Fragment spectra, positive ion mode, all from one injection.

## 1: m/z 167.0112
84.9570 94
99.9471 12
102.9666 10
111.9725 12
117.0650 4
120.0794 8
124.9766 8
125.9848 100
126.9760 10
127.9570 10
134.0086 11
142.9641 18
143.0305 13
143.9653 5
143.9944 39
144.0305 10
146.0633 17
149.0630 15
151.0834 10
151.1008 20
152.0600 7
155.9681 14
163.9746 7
Likely calcium adduct ion: CaC5H7N2O2+. This scan alone may not settle the call. Confidence 0.83. Elutes at 14.3 min.

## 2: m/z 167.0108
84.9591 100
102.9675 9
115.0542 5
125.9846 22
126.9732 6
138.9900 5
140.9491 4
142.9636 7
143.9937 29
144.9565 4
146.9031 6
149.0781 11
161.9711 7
Likely inorganic or metal-containing ion. Confidence 0.80. Elutes at 14.3 min.

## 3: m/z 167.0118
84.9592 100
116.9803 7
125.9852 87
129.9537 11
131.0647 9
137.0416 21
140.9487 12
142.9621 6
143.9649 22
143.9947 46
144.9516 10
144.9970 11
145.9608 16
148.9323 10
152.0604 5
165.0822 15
Likely calcium adduct ion: CaC5H7N2O2+. Confidence 0.87. Elutes at 14.3 min.

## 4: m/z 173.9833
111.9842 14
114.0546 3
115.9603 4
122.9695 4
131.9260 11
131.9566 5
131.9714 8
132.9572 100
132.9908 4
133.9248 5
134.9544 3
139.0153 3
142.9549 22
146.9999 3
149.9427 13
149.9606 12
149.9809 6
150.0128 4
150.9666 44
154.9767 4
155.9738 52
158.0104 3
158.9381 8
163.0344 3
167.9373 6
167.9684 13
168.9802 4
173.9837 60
Likely inorganic or metal-containing ion. Confidence 0.80. Elutes at 14.4 min.

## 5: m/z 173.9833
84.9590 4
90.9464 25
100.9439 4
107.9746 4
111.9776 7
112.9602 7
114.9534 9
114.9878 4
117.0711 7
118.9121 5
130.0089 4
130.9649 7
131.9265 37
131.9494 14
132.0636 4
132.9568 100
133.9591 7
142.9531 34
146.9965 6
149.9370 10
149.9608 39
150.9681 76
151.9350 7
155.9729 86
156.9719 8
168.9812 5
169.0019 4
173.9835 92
Likely inorganic or metal-containing ion. Confidence 0.80. Elutes at 14.4 min.

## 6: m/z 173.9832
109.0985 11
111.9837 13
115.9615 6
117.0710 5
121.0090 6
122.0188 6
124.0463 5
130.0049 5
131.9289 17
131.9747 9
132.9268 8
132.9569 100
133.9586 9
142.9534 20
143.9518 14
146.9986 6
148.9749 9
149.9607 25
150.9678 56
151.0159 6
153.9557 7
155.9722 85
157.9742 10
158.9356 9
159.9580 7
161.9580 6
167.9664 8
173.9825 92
Likely inorganic or metal-containing ion. Confidence 0.80. Elutes at 14.4 min.

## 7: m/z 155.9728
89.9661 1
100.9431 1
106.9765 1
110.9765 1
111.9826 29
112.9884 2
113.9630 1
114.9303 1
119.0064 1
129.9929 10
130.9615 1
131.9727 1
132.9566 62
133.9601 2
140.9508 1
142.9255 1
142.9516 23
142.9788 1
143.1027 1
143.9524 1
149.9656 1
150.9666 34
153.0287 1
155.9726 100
Likely inorganic or metal-containing ion. Confidence 0.80. Elutes at 14.4 min.

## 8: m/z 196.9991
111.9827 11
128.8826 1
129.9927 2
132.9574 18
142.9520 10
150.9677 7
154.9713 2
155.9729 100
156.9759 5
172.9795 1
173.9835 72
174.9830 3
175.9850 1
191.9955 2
Likely inorganic or metal-containing ion. Confidence 0.80. Elutes at 14.4 min.

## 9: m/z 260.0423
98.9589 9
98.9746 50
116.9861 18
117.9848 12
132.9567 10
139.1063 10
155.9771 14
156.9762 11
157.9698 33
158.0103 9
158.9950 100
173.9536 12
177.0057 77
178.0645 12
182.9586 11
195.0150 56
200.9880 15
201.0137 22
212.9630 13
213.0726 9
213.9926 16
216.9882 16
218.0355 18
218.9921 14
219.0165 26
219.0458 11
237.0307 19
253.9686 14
Likely calcium adduct ion: CaC8H14NO6+. This scan alone may not settle the call. Confidence 0.92. Elutes at 14.4 min.

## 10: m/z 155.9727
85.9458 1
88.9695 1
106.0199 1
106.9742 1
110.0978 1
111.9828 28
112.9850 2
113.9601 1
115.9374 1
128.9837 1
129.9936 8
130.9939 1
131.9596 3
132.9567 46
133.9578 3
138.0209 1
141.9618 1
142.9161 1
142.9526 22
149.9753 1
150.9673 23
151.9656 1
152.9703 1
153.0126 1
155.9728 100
Likely inorganic or metal-containing ion. Confidence 0.80. Elutes at 14.4 min.

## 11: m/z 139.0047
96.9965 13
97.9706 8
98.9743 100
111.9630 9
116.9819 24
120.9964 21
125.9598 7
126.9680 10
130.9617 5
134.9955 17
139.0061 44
Ion formula probably C3H7O4S+. This scan alone may not settle the call. Confidence 0.68. Elutes at 14.4 min.
Structure candidates for C3H6O4S [M+H]+, most likely first: 4-methyl-1,3,2-dioxathiolane 2,2-dioxide, CC1COS(=O)(=O)O1 (0.06); 1,3,2-dioxathiane 2,2-dioxide, O=S1(=O)OCCCO1 (0.06); other (0.88)
Peak formulas, by exact mass: 139.0061 = precursor; 98.9743 = H3O4S+ (loss of C3H4)

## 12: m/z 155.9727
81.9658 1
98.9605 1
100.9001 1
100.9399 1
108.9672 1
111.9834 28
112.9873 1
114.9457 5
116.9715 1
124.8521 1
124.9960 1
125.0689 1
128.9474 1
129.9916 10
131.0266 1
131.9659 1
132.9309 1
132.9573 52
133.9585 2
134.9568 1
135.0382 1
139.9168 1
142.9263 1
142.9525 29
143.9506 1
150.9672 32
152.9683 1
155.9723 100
Likely inorganic or metal-containing ion. Confidence 0.80. Elutes at 14.5 min.

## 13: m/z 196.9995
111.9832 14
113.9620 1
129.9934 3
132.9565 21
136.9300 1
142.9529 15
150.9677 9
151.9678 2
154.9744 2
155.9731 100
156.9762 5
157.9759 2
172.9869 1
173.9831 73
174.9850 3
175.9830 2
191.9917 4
Likely inorganic or metal-containing ion. Confidence 0.80. Elutes at 14.5 min.

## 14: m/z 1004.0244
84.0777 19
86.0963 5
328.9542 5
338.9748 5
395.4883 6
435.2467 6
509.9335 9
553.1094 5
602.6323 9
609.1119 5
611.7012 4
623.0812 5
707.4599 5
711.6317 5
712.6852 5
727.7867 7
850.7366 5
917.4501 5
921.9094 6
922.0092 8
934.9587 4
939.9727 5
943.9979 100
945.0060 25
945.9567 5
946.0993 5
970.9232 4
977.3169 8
Precursor loses C2H4O2 to 943.9979. By mass alone: 86.0963 C5H12N+. Elutes at 14.5 min.

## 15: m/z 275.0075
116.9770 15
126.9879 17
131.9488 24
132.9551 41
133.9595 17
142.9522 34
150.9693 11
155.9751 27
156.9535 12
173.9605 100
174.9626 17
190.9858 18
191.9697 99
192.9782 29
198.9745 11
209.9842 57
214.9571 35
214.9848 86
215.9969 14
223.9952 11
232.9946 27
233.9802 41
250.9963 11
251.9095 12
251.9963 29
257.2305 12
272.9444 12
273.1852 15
Precursor loses C2H2O to 232.9946, C2H4O2 to 214.9848. Elutes at 14.5 min.

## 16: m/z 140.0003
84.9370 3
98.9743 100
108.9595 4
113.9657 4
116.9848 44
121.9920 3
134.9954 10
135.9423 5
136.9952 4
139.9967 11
Likely inorganic or metal-containing ion. Confidence 0.80. Elutes at 14.5 min.

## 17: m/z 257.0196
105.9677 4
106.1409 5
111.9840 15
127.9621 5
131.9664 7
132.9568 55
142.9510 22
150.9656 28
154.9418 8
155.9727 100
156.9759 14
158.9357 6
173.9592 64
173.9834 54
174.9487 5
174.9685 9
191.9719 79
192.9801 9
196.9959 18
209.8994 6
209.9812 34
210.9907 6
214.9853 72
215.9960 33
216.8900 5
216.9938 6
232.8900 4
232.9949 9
Likely inorganic or metal-containing ion. Confidence 0.80. Elutes at 14.5 min.

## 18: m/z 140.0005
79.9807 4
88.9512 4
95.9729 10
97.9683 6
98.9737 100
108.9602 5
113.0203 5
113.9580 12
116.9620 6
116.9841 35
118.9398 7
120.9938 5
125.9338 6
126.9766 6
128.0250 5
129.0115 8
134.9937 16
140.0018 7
Likely inorganic or metal-containing ion. Confidence 0.80. Elutes at 14.5 min.

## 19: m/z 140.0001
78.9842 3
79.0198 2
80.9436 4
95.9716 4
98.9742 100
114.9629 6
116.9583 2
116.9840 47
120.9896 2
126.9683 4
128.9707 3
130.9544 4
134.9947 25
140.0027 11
Likely inorganic or metal-containing ion. Confidence 0.80. Elutes at 14.6 min.

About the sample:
Species: Mus musculus
Mass spectrometer: Bruker impact HD (Q-TOF)
Preparation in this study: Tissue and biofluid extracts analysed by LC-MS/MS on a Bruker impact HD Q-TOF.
Time: embryonic day 17.5
Study: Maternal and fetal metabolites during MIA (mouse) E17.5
Tags: Microbiome, pregnancy, fetomaternal
Repository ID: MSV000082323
